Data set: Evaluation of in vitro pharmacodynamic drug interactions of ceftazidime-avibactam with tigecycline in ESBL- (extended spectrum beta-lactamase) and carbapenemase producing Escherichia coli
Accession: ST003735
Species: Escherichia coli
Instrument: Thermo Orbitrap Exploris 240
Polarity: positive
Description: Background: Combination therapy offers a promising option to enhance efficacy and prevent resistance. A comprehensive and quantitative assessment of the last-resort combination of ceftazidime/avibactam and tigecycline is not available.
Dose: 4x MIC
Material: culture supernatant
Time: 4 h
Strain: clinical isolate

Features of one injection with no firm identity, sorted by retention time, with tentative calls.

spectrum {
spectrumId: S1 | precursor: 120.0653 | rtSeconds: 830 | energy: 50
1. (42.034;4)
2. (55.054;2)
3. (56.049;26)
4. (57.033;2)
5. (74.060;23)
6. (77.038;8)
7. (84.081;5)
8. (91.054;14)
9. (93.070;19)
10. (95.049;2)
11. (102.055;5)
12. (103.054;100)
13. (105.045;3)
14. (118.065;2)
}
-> Ion formula C4H10NO3+; adduct and structure open.

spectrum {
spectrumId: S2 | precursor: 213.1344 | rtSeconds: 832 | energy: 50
1. (49.006;5)
2. (50.012;6)
3. (58.065;13) = C3H8N+ loss of C6H9N3O2
4. (60.055;8)
5. (68.050;11) = C4H6N+ loss of C5H11N3O2
6. (69.906;6)
7. (70.065;100) = C4H8N+ loss of C5H9N3O2
8. (83.060;8) = C4H7N2+ loss of C5H10N2O2
9. (84.044;6) = C4H6NO+ loss of C5H11N3O
10. (86.096;20) = C5H12N+ loss of C4H5N3O2
11. (93.045;7) = C5H5N2+ loss of C4H12N2O2
12. (95.061;11) = C5H7N2+ loss of C4H10N2O2
13. (110.071;95) = C5H8N3+ loss of C4H9NO2
14. (112.087;11) = C5H10N3+ loss of C4H7NO2
15. (156.077;20) = C6H10N3O2+ loss of C3H7N
16. (157.108;8) = C6H13N4O+ loss of C3H4O
}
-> Likely formula C9H16N4O2 ([M+H]+, ion C9H17N4O2+). Likely class: Carboxylic acids and derivatives.

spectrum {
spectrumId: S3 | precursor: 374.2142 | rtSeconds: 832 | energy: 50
1. (60.055;11)
2. (61.973;8)
3. (70.065;100) = C4H8N+
4. (71.049;10) = C4H7O+
5. (112.087;19) = C5H10N3+
6. (169.108;17) = C7H13N4O+
7. (219.744;9)
8. (303.178;10) = C11H23N6O4+ loss of C3H5NO
9. (374.219;15)
}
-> Likely formula C14H27N7O5 ([M+H]+, ion C14H28N7O5+). This scan alone may not settle the call.

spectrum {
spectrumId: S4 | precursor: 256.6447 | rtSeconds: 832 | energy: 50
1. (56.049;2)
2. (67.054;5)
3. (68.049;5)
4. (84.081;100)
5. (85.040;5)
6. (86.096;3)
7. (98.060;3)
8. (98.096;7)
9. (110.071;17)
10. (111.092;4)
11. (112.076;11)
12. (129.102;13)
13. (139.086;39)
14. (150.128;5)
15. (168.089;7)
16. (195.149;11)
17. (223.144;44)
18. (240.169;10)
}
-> Unassigned.

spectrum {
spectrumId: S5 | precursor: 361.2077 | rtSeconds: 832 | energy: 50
1. (72.081;11) = C4H10N+
2. (82.932;6)
3. (84.081;100) = C5H10N+
4. (129.102;33) = C6H13N2O+
}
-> [M+H]+ of C15H28N4O6; a weak lead is Lys-Val-Asp, CC(C)C(NC(=O)C(N)CCCCN)C(=O)NC(CC(=O)O)C(=O)O or something close to it.
Chance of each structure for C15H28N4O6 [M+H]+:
- Lys-Val-Asp, CC(C)C(NC(=O)C(N)CCCCN)C(=O)NC(CC(=O)O)C(=O)O, p=0.31
- other, p=0.69

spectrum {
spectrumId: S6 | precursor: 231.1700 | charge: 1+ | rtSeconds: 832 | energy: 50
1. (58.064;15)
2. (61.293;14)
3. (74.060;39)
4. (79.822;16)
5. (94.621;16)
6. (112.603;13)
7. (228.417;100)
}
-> Ion formula C11H23N2O3+; adduct and structure open. This scan alone may not settle the call. Much of the strong signal is not assigned to this ion.

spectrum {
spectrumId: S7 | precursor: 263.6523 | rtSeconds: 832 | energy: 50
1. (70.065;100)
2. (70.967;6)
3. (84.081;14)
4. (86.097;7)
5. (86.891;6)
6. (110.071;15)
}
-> No confident match or formula.

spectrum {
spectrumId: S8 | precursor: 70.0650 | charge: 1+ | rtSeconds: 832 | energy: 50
1. (41.038;1) = C3H5+ loss of CH3N
2. (43.054;1) = C3H7+ loss of HCN
3. (68.049;1)
4. (70.065;100) = C4H8N+ precursor
}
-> Ion formula C4H8N+; adduct and structure open.

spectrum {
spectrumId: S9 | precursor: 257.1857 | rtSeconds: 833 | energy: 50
1. (67.054;5) = C5H7+ loss of C8H18N2O3
2. (68.049;5) = C4H6N+ loss of C9H19NO3
3. (70.065;4)
4. (84.081;100) = C5H10N+ loss of C8H15NO3
5. (85.040;4) = C3H5N2O+ loss of C10H20O2
6. (98.060;3)
7. (98.096;12) = C6H12N+ loss of C7H13NO3
8. (110.071;8)
9. (111.092;5) = C6H11N2+ loss of C7H14O3
10. (112.076;11) = C6H10NO+ loss of C7H15NO2
11. (129.102;16) = C6H13N2O+ loss of C7H12O2
12. (139.086;51) = C7H11N2O+ loss of C6H14O2
13. (150.129;3)
14. (167.081;3)
15. (168.089;8)
16. (195.149;12) = C11H19N2O+ loss of C2H6O2
17. (223.144;58) = C12H19N2O2+ loss of CH6O
18. (240.170;9)
}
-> Tentative composition C13H25N2O3+. The spectrum may be mixed.

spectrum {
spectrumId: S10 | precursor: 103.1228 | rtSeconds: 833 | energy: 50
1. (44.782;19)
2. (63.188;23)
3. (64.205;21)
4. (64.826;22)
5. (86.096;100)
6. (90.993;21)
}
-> Ion formula C5H15N2+; adduct and structure open. This scan alone may not settle the call.

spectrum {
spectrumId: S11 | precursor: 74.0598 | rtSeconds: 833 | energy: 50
1. (41.821;4)
2. (46.179;4)
3. (56.049;93) = C3H6N+ loss of H2O
4. (57.033;38) = C3H5O+ loss of NH3
5. (74.060;100) = C3H8NO+ precursor
}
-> Likely formula C3H7NO ([M+H]+, ion C3H8NO+).
Chance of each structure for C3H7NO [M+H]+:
- Aminoacetone, CC(=O)CN, p=0.39
- Propanamide, CCC(N)=O, p=0.09
- 2-aminoprop-2-en-1-ol, C=C(N)CO, p=0.03
- other, p=0.49

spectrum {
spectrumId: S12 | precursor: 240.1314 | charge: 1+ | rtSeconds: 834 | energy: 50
1. (84.081;100) = C5H10N+ loss of C4H9N2NaO3
2. (129.102;50) = C6H13N2O+ loss of C3H6NNaO2
3. (139.086;34) = C7H11N2O+ loss of C2H8NNaO2
4. (151.084;52) = C6H12N2NaO+ loss of C3H7NO2
}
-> [M+Na]+ of C9H19N3O3; a weak lead is lysyl-alanine, CC(NC(=O)C(N)CCCCN)C(=O)O or something close to it. Likely class: Carboxylic acids and derivatives. Another ion of the same compound would help confirm this.

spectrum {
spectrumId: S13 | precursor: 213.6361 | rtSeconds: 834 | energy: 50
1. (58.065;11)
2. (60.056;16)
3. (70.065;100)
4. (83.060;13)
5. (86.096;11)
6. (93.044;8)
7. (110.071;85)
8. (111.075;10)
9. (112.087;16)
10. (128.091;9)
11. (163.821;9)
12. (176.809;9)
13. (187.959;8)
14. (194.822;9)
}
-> No annotation.

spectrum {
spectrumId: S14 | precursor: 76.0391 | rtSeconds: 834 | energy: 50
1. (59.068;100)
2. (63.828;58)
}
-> Tentative composition C2H6NO2+. This scan alone may not settle the call. Much of the strong signal is not assigned to this ion.

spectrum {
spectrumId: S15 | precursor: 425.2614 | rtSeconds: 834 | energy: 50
1. (60.044;9) = C2H6NO+
2. (60.056;9)
3. (70.065;100) = C4H8N+
4. (86.097;7) = C5H12N+
5. (95.060;8) = C5H7N2+
6. (110.071;53) = C5H8N3+
7. (112.087;28) = C5H10N3+
8. (115.086;5) = C5H11N2O+
9. (140.082;5) = C6H10N3O+
10. (156.077;32) = C6H10N3O2+
11. (157.108;8) = C6H13N4O+
12. (175.119;7) = C6H15N4O2+
13. (183.149;5) = C10H19N2O+
14. (225.171;22) = C11H21N4O+
15. (262.150;10) = C9H20N5O4+ loss of C9H13N3
16. (271.176;11) = C12H23N4O3+ loss of C6H10N4O
17. (288.203;27) = C12H26N5O3+ loss of C6H7N3O
18. (425.267;10)
}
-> [M+H]+ of C18H32N8O4; a weak lead is CC(C)CC(NC(=O)C(N)CCCN=C(N)N)C(=O)NC(Cc1cnc[nH]1)C(=O)O or something close to it. Likely class: Polypeptides.
Chance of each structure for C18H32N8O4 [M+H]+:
- CC(C)CC(NC(=O)C(N)CCCN=C(N)N)C(=O)NC(Cc1cnc[nH]1)C(=O)O, p=0.13
- CCC(C)C(NC(=O)C(N)CCCN=C(N)N)C(=O)NC(Cc1cnc[nH]1)C(=O)O, p=0.06
- other, p=0.81

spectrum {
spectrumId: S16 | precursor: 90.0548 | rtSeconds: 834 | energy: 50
1. (44.049;100) = C2H6N+ loss of CH2O2
2. (85.050;4)
3. (90.055;6) = C3H8NO2+ precursor
}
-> Likely formula C3H7NO2 ([M+H]+, ion C3H8NO2+). This scan alone may not settle the call.
Chance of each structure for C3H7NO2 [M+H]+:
- Alanine, CC(N)C(=O)O, p=0.31
- Sarcosine, CNCC(=O)O, p=0.03
- beta-Alanine, NCCC(=O)O, p=0.03
- other, p=0.63

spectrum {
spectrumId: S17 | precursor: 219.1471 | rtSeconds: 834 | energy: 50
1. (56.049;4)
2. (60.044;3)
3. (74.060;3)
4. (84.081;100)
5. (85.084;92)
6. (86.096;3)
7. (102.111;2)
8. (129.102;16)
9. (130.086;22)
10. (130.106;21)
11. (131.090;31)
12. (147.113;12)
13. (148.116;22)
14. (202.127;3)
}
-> By mass alone: 130.086 C6H12NO2+, 129.102 C6H13N2O+, 84.081 C5H10N+. Commonly read as 84.081 (lysine or pipecolate immonium), though other structures fit. The spectrum may be mixed.

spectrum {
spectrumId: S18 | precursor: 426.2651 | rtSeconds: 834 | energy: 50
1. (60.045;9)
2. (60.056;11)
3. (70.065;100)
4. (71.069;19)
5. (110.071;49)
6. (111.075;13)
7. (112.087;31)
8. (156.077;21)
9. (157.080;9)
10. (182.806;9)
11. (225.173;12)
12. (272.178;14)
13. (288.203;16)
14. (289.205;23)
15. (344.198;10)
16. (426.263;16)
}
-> [M+H]+ of C18H32N8O4; a weak lead is CCC(C)C(NC(=O)C(N)CCCN=C(N)N)C(=O)NC(Cc1cnc[nH]1)C(=O)O or something close to it. What was isolated is the M+1 isotope of that ion.

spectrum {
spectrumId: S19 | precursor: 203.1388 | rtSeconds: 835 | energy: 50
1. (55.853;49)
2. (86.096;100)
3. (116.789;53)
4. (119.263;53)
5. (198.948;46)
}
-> Ion formula C9H19N2O3+; adduct and structure open. This scan alone may not settle the call. Much of the strong signal is not assigned to this ion.

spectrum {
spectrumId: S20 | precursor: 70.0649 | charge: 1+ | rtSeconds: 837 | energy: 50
1. (41.038;1) = C3H5+ loss of CH3N
2. (43.054;1) = C3H7+ loss of HCN
3. (68.049;1)
4. (70.065;100) = C4H8N+ precursor
}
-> Ion formula C4H8N+; adduct and structure open. May be an in-source fragment.

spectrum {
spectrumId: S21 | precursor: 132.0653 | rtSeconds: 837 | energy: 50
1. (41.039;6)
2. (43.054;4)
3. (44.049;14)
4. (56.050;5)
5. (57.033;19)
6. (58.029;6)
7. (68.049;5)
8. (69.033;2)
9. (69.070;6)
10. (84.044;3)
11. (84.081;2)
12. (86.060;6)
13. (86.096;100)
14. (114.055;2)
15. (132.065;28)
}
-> Ion formula C5H10NO3+; adduct and structure open. Much of the strong signal is not assigned to this ion. The spectrum may be mixed.

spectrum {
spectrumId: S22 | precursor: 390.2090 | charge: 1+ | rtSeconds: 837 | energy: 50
1. (60.045;58) = C2H6NO+
2. (70.065;100) = C4H8N+
3. (84.081;58) = C5H10N+
4. (158.092;49) = C6H12N3O2+
5. (159.938;44)
6. (192.215;47)
7. (357.765;55)
}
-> Likely formula C14H27N7O6 ([M+H]+, ion C14H28N7O6+). Likely class: Polypeptides. This scan alone may not settle the call.

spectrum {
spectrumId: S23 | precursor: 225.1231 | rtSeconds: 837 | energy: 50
1. (56.045;14)
2. (58.065;100) = C3H8N+ loss of C8H9NO3
3. (84.044;51) = C4H6NO+ loss of C7H11NO2
4. (86.096;39) = C5H12N+ loss of C6H5NO3
5. (94.984;14)
6. (111.056;14) = C5H7N2O+ loss of C6H10O2
7. (168.069;67)
8. (182.934;15)
9. (189.169;15)
10. (225.127;31)
}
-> Ion formula C11H17N2O3+; adduct and structure open. This scan alone may not settle the call.

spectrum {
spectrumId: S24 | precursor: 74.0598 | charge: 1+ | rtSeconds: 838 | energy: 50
1. (56.049;82) = C3H6N+ loss of H2O
2. (57.033;42) = C3H5O+ loss of NH3
3. (60.781;3)
4. (64.050;4)
5. (74.060;100) = C3H8NO+ precursor
}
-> Ion formula C3H8NO+; adduct and structure open.
Chance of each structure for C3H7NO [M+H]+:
- N-Methylacetamide, CNC(C)=O, p=0.13
- 2-aminoprop-2-en-1-ol, C=C(N)CO, p=0.12
- Propanamide, CCC(N)=O, p=0.12
- Aminoacetone, CC(=O)CN, p=0.09
- 3-aminoprop-2-en-1-ol, NC=CCO, p=0.06
- other, p=0.48

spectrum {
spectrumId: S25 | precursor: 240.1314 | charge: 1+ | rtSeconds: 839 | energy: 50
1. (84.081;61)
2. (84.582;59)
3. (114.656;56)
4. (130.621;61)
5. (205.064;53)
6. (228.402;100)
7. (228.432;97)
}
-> Ion formula C9H19N3NaO3+; adduct and structure open. Another ion of the same compound would help confirm this. Much of the strong signal is not assigned to this ion.
